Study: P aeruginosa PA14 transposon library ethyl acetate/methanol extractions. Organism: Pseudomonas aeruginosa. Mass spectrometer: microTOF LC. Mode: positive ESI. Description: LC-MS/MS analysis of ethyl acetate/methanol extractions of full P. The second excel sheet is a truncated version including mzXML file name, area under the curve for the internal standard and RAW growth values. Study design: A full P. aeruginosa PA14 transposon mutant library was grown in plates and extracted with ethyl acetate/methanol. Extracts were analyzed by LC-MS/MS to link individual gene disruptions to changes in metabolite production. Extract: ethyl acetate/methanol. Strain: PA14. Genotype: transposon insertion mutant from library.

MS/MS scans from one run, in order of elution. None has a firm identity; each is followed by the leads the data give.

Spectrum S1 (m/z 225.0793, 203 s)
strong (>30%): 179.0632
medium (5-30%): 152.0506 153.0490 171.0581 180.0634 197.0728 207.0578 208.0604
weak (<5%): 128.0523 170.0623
Best ion formula, uncertain: C12H9N4O+. Some main peaks are unassigned, so the spectrum may be mixed.

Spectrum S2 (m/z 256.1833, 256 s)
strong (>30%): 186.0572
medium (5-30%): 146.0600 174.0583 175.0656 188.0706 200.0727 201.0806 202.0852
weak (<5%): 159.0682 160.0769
Probably not a sample metabolite as such: calcium adduct ion, CaC12H28N2O+. Estimated probability 0.80.

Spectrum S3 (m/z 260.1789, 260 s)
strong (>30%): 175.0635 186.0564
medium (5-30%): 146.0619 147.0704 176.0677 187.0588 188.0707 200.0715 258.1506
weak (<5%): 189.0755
Probably not a sample metabolite as such: calcium adduct ion, CaC11H28N2O2+. Estimated probability 0.64.

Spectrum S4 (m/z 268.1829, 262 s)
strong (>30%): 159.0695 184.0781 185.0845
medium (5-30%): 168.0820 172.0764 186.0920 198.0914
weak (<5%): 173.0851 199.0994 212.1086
Probably not a sample metabolite as such: calcium adduct ion, CaC13H28N2O+. Estimated probability 0.77.

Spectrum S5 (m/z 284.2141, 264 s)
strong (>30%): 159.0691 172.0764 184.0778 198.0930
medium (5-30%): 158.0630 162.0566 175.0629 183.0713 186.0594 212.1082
Probably not a sample metabolite as such: calcium adduct ion, CaC14H32N2O+. Estimated probability 0.91.

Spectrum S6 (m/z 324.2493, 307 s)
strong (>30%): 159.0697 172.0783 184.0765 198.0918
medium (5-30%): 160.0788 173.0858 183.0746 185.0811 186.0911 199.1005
Probably not a sample metabolite as such: calcium adduct ion, CaC17H36N2O+. Estimated probability 0.70.

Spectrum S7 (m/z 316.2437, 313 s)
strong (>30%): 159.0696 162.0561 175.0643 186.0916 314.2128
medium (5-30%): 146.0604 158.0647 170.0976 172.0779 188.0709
Probably not a sample metabolite as such: calcium adduct ion, CaC15H36N2O2+. Estimated probability 0.79.

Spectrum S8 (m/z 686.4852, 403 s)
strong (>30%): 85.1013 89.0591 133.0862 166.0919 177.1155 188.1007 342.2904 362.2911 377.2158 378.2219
Main product ions: 377.2158 C18H33O8+, 362.2911 C19H40NO5+, 85.1013 C6H13+. Best ion formula, uncertain: C37H68NO10+. Estimated probability 0.60.
